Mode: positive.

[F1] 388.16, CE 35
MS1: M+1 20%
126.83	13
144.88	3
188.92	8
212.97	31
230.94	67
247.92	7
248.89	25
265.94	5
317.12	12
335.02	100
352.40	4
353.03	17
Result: Tentative composition C17H26NO9+. This spectrum alone may not be enough to confirm it. Observed at 2856 s.

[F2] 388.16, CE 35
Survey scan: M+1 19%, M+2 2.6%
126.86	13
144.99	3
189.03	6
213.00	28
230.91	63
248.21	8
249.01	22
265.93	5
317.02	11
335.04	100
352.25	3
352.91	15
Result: Tentative composition C17H26NO9+. This spectrum alone may not be enough to confirm it. Observed at 2864 s.

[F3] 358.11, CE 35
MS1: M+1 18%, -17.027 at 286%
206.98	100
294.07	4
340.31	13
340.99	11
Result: Tentative composition C15H20NO9+. This spectrum alone may not be enough to confirm it. Observed at 2864 s.

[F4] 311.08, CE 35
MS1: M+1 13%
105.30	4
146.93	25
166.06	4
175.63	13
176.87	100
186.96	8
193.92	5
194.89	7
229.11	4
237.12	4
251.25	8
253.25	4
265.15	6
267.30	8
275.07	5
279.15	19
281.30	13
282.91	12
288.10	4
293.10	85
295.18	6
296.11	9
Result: Tentative composition C12H16NaO8+. This spectrum alone may not be enough to confirm it. Observed at 2865 s.

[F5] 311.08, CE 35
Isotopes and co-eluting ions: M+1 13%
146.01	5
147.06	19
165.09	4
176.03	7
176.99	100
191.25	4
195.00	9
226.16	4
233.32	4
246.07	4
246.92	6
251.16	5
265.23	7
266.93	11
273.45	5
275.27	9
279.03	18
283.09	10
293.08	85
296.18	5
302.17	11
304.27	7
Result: Tentative composition C12H16NaO8+. This spectrum alone may not be enough to confirm it. Observed at 2869 s.

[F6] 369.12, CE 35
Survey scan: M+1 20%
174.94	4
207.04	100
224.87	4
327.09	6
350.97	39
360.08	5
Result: Tentative composition C17H21O9+. This spectrum alone may not be enough to confirm it. Observed at 2908 s.

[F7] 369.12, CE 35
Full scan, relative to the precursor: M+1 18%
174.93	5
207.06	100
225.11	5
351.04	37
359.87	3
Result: Tentative composition C17H21O9+. This spectrum alone may not be enough to confirm it. Observed at 2911 s.

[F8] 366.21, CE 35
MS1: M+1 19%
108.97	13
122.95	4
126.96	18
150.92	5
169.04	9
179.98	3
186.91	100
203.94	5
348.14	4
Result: Tentative composition C16H32NO8+. This spectrum alone may not be enough to confirm it. Observed at 2929 s.

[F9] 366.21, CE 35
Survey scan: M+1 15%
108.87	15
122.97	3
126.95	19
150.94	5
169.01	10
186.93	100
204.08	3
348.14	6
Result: Tentative composition C16H32NO8+. This spectrum alone may not be enough to confirm it. Observed at 2937 s.

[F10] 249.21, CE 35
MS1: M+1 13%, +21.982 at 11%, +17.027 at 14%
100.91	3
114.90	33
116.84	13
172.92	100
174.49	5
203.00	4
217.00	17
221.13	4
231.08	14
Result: Tentative composition C13H29O4+. This spectrum alone may not be enough to confirm it. Observed at 2947 s.

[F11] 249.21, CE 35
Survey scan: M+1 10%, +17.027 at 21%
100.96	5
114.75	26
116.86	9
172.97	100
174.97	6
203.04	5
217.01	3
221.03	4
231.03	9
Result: Tentative composition C13H29O4+. This spectrum alone may not be enough to confirm it. Observed at 2968 s.

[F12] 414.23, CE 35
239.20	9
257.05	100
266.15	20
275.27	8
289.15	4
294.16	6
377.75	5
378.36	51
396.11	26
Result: Tentative composition C21H36NO5S+. This spectrum alone may not be enough to confirm it. Observed at 2971 s.

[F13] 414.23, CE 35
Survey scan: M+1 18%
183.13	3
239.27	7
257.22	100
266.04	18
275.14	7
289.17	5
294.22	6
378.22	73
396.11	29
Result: Tentative composition C21H36NO5S+. This spectrum alone may not be enough to confirm it. Observed at 2974 s.

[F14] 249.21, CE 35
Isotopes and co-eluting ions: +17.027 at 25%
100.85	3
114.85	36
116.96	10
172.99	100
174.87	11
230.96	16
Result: Tentative composition C13H29O4+. This spectrum alone may not be enough to confirm it. Observed at 2975 s.

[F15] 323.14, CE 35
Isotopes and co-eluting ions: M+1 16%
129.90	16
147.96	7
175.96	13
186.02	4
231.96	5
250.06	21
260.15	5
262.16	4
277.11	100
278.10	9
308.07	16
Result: Tentative composition C19H19N2O3+. This spectrum alone may not be enough to confirm it. Observed at 2994 s.

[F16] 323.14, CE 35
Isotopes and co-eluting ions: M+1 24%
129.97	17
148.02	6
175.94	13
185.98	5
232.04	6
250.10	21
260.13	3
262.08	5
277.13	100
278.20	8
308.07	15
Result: Tentative composition C19H19N2O3+. This spectrum alone may not be enough to confirm it. Observed at 2997 s.

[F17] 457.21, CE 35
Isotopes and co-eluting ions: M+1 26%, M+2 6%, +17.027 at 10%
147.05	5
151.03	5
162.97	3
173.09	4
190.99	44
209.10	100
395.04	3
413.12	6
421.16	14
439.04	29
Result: Tentative composition C22H33O10+. This spectrum alone may not be enough to confirm it. Observed at 3001 s.

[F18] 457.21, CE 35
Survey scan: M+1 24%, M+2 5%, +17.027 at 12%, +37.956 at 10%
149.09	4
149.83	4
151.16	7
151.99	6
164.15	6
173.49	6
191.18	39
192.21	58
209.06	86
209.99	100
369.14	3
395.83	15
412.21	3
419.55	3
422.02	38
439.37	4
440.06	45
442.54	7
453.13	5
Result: Tentative composition C22H33O10+. This spectrum alone may not be enough to confirm it. Observed at 3004 s.

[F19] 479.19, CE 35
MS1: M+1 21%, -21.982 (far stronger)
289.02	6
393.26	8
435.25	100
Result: Tentative composition C22H32NaO10+. This spectrum alone may not be enough to confirm it. Observed at 3010 s.

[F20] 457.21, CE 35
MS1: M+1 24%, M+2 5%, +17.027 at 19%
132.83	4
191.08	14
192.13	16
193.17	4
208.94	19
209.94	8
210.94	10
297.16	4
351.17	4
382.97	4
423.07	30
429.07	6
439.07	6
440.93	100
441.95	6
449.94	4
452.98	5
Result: Tentative composition C22H33O10+. This spectrum alone may not be enough to confirm it. Observed at 3012 s.

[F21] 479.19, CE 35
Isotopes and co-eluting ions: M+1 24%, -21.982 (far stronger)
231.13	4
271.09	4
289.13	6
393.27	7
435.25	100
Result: Tentative composition C22H32NaO10+. This spectrum alone may not be enough to confirm it. Observed at 3012 s.

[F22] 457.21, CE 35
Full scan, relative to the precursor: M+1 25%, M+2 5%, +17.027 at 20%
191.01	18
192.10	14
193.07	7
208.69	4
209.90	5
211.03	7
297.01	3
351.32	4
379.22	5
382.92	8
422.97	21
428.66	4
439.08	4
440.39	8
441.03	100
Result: Tentative composition C22H33O10+. This spectrum alone may not be enough to confirm it. Observed at 3015 s.

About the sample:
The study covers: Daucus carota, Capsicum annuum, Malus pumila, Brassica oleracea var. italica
MS platform: LTQ-FT (Thermo Fisher Scientific)
Run details: isolate: KDRI2022_SE62_KP005; organism: Brassica rapa var. pekinensis; tissue: shoot
Dataset: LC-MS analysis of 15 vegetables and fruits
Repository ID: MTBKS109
